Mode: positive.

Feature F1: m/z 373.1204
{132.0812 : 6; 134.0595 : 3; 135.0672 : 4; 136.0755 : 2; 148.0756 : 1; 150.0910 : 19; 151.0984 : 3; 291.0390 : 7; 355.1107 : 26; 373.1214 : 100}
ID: Likely Hydroxypioglitazone, CC(O)c1ccc(CCOc2ccc(CC3SC(=O)NC3=O)cc2)nc1 (C19H20N2O4S, [M+H]+). tR 0.4 min.
Candidates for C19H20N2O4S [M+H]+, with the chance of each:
Hydroxypioglitazone, CC(O)c1ccc(CCOc2ccc(CC3SC(=O)NC3=O)cc2)nc1 82%
CCc1ccc(C(O)COc2ccc(CC3SC(=O)NC3=O)cc2)nc1 6%
none of these 12%
Peak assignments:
132.0812: C9H10N+
134.0595: C8H8NO+
135.0672: C8H9NO+•
136.0755: C8H10NO+
148.0756: C9H10NO+
150.0910: C9H12NO+
151.0984: C9H13NO+•
355.1107: C19H19N2O3S+ (H2O lost)
373.1214: precursor

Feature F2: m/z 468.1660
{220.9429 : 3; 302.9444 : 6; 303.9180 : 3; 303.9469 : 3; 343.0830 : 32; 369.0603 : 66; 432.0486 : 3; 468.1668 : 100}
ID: The ion is C21H27N5NaO4S+. This ion alone may not settle the call. tR 0.4 min.

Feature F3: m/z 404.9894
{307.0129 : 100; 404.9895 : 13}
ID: Tentative composition C15H12NaO8P2+. tR 0.4 min.
Peak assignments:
307.0129: C15H9NaO4P+ (H3PO4 lost)
404.9895: precursor

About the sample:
Organism or sample type: Homo sapiens
Sample metadata: clinical group: bipolar disorder (type I); material: fasted plasma; method: positive mode QTOF
Dataset: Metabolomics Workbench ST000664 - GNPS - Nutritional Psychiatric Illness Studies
Tags: Metabolomics Workbench, ST000664, MS analysis
